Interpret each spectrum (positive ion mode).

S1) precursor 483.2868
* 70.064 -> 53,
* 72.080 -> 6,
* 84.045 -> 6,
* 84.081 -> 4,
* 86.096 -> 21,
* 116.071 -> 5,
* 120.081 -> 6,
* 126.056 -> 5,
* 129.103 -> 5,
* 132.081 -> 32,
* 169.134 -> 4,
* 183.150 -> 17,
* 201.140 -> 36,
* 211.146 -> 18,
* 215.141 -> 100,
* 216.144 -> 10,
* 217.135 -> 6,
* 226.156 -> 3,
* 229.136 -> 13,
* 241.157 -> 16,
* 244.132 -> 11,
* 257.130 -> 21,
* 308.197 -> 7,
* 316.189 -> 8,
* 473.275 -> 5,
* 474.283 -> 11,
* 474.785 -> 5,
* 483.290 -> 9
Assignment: Fragments with one fitting formula: 132.081 C9H10N+, 126.056 C6H8NO2+, 86.096 C5H12N+, 84.045 C4H6NO+. Possible markers: 86.096 (leucine or isoleucine immonium). Observed at 5.6 min.

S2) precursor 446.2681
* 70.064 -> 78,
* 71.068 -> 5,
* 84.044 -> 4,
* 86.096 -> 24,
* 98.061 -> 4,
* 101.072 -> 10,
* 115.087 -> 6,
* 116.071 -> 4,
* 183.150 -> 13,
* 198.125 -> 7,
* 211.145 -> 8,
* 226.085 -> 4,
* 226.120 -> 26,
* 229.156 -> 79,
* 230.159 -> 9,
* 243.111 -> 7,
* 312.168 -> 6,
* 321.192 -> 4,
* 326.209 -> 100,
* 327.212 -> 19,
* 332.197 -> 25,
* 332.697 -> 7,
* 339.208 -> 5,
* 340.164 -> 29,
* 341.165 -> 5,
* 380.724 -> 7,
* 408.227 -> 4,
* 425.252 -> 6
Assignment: Fragments with one fitting formula: 115.087 C5H11N2O+, 101.072 C4H9N2O+, 86.096 C5H12N+. Possible markers: 86.096 (leucine or isoleucine immonium). Observed at 5.7 min.

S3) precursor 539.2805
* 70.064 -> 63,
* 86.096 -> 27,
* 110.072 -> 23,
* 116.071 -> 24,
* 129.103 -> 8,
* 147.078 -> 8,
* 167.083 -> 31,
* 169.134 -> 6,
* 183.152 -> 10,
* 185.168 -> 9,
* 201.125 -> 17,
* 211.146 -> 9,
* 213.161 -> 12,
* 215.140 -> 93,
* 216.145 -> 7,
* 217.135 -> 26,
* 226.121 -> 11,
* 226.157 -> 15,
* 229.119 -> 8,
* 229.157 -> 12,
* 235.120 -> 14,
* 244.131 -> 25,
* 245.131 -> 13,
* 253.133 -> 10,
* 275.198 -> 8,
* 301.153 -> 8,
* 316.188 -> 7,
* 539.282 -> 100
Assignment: Fragments with one fitting formula: 129.103 C6H13N2O+, 116.071 C5H10NO2+, 86.096 C5H12N+. Possible markers: 86.096 (leucine or isoleucine immonium). Observed at 5.7 min.

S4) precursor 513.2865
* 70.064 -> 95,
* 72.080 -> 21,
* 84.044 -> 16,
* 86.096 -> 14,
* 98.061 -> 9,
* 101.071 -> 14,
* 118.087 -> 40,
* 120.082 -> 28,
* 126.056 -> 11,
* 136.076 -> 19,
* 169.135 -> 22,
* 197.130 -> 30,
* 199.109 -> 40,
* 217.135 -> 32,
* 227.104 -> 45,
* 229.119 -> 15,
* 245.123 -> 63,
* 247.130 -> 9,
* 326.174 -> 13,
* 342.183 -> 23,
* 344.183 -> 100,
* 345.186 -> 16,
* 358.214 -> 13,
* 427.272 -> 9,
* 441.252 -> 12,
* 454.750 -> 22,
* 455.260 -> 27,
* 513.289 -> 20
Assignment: Fragments with one fitting formula: 169.135 C9H17N2O+, 136.076 C8H10NO+, 126.056 C6H8NO2+, 118.087 C5H12NO2+, 101.071 C4H9N2O+, 98.061 C5H8NO+, 86.096 C5H12N+. Possible markers: 136.076 (tyrosine immonium). Observed at 5.7 min.

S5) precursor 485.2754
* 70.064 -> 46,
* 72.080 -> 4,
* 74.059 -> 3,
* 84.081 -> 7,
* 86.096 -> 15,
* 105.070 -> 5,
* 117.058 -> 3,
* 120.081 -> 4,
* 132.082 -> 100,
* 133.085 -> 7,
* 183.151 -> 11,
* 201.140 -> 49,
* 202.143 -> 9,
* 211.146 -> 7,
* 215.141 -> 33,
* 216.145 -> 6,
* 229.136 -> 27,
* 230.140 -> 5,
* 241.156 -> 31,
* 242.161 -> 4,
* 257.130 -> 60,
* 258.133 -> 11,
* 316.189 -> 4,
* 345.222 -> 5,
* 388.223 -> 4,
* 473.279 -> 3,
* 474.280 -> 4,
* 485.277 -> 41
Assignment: C26H37N4O5+; most likely C26H36N4O5 as [M+H]+. No structure assigned. Observed at 5.7 min.
Assigned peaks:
485.277 = C26H37N4O5+ (precursor)
257.130 = C15H17N2O2+
241.156 = C12H21N2O3+
229.136 = C14H17N2O+
215.141 = C10H19N2O3+
211.146 = C11H19N2O2+
201.140 = C13H17N2+
132.082 = C9H10N+
105.070 = C8H9+
86.096 = C5H12N+
84.081 = C5H10N+

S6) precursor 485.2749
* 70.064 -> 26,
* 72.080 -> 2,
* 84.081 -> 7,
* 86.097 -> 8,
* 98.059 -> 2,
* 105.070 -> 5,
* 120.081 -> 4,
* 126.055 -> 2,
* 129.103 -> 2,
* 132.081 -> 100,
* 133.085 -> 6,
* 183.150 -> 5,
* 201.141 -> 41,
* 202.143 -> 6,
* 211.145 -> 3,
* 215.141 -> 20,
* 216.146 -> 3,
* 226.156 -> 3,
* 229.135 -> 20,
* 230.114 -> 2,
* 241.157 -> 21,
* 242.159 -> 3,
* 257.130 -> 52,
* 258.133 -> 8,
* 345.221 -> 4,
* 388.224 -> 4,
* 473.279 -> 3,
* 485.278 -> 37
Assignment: C26H37N4O5+; most likely C26H36N4O5 as [M+H]+. No structure assigned. Class: Carboxylic acids and derivatives. Observed at 5.7 min.
Assigned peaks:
485.278 = C26H37N4O5+ (precursor)
388.224 = C21H30N3O4+ (loss of C5H7NO)
257.130 = C15H17N2O2+
241.157 = C12H21N2O3+
229.135 = C14H17N2O+
215.141 = C10H19N2O3+
132.081 = C9H10N+
105.070 = C8H9+
86.097 = C5H12N+
84.081 = C5H10N+
70.064 = C4H8N+

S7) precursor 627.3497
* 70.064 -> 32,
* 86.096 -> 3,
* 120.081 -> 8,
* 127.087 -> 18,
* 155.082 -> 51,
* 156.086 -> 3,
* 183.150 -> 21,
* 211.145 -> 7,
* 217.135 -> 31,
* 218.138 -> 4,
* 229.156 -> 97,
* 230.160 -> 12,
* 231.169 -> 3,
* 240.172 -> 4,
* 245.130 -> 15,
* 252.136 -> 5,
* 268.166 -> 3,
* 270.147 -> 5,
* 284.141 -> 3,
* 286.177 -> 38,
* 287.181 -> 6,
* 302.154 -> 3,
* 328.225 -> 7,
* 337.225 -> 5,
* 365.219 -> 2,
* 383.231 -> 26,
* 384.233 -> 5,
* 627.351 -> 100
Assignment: [M+H]+ of C32H46N6O7; a weak lead is Isoleucine, L-prolyl-phenylalanyl-prolylglycyl-prolyl-, CCC(C)C(NC(=O)C1CCCN1C(=O)CNC(=O)C1CCCN1C(=O)C(Cc1ccccc1)NC(=O)C1CCCN1)C(=O)O or something close to it. Observed at 5.7 min.
Structure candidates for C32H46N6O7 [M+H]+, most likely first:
Isoleucine, L-prolyl-phenylalanyl-prolylglycyl-prolyl-, CCC(C)C(NC(=O)C1CCCN1C(=O)CNC(=O)C1CCCN1C(=O)C(Cc1ccccc1)NC(=O)C1CCCN1)C(=O)O 0.70
CC(C)CC(NC(=O)C1CCCN1C(=O)CNC(=O)C1CCCN1C(=O)C(Cc1ccccc1)NC(=O)C1CCCN1)C(=O)O (in silico) 0.03
something else 0.27
Assigned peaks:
627.351 = C32H47N6O7+ (precursor)
383.231 = C18H31N4O5+
337.225 = C17H29N4O3+
328.225 = C16H30N3O4+
286.177 = C13H24N3O4+
270.147 = C12H20N3O4+
252.136 = C12H18N3O3+
245.130 = C14H17N2O2+
229.156 = C11H21N2O3+
217.135 = C13H17N2O+
211.145 = C11H19N2O2+
155.082 = C7H11N2O2+
127.087 = C6H11N2O+
70.064 = C4H8N+

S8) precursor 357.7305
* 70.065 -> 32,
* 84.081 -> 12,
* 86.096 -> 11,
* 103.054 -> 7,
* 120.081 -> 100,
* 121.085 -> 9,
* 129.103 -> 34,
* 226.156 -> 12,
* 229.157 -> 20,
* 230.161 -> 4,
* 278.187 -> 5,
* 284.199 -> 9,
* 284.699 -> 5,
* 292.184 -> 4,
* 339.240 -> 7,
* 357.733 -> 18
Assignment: Fragments with one fitting formula: 129.103 C6H13N2O+, 103.054 C8H7+, 86.096 C5H12N+, 84.081 C5H10N+, 70.065 C4H8N+. Possible markers: 70.065 (proline immonium). Observed at 5.7 min.

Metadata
Organism: Burkholderia
MS platform: impact
Sample metadata: time: 48 h; medium: LB; strain: Burkholderia thailandensis E264; extract: solid-phase extraction
Project: Burkholderia trimethoprim LB
